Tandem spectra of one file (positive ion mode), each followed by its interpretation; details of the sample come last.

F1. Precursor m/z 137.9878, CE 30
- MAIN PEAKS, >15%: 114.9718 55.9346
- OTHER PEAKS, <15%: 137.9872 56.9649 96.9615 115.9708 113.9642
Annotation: Likely inorganic or metal-containing ion. RT 1.9 min.

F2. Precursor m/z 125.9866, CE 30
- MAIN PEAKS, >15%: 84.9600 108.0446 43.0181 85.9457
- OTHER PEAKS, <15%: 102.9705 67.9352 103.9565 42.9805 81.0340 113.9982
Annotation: Likely inorganic or metal-containing ion. RT 1.9 min.

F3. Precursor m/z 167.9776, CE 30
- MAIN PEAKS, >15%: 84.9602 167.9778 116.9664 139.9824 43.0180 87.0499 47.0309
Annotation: Likely inorganic or metal-containing ion. A better scan would help confirm this. RT 1.9 min.

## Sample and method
Sample origin: Acinetobacter johnsonii
MS platform: Thermo Orbitrap Exploris 120
Material: sterilized milk culture
Group: psychrophile
Treatment: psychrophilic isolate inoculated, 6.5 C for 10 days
Strain: isolate F22
Method: positive ion mode
This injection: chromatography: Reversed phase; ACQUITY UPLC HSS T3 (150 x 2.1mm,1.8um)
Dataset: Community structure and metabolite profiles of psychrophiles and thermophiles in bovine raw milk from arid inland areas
